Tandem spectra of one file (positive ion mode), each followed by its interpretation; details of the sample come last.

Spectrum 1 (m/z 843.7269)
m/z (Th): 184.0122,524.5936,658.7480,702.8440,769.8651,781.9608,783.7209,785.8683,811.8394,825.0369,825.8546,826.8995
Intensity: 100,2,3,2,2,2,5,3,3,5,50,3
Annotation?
Tentatively the lipid SM 44:1;O2 (C49H99N2O6P, [M+H]+). A better scan would help confirm this. (p = 0.69). Retention time: 66.8 min.

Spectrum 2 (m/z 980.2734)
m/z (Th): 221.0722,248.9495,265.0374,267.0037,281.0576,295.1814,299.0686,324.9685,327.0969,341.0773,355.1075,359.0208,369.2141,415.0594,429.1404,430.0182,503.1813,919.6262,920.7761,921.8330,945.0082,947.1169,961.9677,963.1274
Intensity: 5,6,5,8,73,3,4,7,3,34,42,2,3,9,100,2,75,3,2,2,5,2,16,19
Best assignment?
Reads as siloxane background ion. A better scan would help confirm this. (p = 0.93). Retention time: 67.0 min.

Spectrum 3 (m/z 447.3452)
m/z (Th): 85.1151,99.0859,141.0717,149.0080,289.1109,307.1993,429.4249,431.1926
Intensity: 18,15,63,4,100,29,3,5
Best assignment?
Composition C28H47O4+; not identified further. A better scan would help confirm this. Some main peaks are unassigned, so the spectrum may be mixed. Retention time: 67.4 min.

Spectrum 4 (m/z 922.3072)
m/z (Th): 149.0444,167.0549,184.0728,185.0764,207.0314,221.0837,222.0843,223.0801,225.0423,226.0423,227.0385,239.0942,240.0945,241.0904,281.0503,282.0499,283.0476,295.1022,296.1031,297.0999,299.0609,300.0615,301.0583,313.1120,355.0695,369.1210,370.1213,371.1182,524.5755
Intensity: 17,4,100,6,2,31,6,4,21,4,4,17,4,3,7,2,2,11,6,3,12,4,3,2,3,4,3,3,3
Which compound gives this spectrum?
Reads as siloxane background ion. (p = 0.95). Retention time: 66.9 min.

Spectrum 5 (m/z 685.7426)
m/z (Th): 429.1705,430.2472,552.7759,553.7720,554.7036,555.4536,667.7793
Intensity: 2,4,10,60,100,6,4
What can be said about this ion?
Reads as inorganic or metal-containing ion. (p = 0.80). Retention time: 67.6 min.

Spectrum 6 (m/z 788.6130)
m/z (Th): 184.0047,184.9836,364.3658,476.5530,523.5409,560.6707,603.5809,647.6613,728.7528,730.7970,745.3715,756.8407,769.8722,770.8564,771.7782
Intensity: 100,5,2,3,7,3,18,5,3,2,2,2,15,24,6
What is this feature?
Ion formula probably C44H87NO8P+. Retention time: 67.4 min.

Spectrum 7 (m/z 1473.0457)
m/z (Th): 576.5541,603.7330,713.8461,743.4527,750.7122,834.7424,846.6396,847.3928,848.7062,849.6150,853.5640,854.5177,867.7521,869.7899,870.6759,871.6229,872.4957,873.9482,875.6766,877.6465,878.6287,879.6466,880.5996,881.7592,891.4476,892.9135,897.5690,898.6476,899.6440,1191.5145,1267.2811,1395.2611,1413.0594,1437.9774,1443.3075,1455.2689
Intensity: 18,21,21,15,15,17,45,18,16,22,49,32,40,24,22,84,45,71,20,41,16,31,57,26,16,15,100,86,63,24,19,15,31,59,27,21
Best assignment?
Ion formula probably C81H152NO17P2+. Some main peaks are unassigned, so the spectrum may be mixed. Retention time: 66.8 min.

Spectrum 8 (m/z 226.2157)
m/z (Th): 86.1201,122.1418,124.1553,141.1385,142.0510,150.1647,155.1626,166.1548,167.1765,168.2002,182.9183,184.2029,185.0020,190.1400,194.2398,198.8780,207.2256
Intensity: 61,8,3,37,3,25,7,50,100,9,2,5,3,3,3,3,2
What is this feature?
Composition C14H28NO+; not identified further. A better scan would help confirm this. Some main peaks are unassigned, so the spectrum may be mixed. Retention time: 67.3 min.

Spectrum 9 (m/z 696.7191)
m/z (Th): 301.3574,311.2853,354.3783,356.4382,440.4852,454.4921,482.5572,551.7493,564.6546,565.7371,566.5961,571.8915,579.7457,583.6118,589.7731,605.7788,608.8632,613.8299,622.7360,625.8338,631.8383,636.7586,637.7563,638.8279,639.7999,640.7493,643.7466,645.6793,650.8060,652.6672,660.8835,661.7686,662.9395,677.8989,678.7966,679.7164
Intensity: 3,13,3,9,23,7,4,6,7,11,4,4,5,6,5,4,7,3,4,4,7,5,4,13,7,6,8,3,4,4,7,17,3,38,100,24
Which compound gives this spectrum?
Reads as inorganic or metal-containing ion. (p = 0.65). Retention time: 67.7 min.

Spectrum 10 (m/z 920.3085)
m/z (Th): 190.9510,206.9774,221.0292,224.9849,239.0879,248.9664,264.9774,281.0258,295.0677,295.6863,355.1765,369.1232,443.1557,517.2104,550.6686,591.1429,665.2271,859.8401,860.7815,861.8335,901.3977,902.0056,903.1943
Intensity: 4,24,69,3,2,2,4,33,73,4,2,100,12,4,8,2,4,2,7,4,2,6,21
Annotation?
Reads as siloxane background ion. A better scan would help confirm this. (p = 0.93). Retention time: 66.9 min.

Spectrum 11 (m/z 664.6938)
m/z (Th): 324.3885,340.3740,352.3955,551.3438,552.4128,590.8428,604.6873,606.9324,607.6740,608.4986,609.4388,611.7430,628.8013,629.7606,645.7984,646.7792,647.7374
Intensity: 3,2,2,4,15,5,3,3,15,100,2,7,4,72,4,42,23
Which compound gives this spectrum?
Ion formula probably C44H90NO2+. A better scan would help confirm this. Some main peaks are unassigned, so the spectrum may be mixed. Retention time: 67.7 min.

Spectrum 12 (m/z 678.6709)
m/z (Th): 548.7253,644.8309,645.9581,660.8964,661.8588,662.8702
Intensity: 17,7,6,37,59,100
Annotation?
Reads as inorganic or metal-containing ion. (p = 0.65). Retention time: 66.9 min.

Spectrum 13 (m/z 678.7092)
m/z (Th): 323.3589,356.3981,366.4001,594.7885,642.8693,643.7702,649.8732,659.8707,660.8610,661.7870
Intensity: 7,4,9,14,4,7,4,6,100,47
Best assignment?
Reads as inorganic or metal-containing ion. (p = 0.80). Retention time: 67.6 min.

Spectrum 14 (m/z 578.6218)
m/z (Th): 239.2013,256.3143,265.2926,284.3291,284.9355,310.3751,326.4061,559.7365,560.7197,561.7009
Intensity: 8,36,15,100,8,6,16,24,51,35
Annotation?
Ion formula probably C39H80NO+. A better scan would help confirm this. Retention time: 67.2 min.

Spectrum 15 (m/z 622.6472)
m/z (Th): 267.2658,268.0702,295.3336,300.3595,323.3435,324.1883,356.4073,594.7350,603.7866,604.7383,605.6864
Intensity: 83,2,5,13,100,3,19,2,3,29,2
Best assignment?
Ion formula probably C41H84NO2+. A better scan would help confirm this. Some main peaks are unassigned, so the spectrum may be mixed. Retention time: 67.5 min.

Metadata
Sample origin: Homo sapiens
Acquired on: LTQ Orbitrap Velos
Treatment: mock infection (control)
Material: primary lung fibroblasts
Method: lipidomics LC-MS/MS, HSST3 column, positive mode
Time: 24 h
Data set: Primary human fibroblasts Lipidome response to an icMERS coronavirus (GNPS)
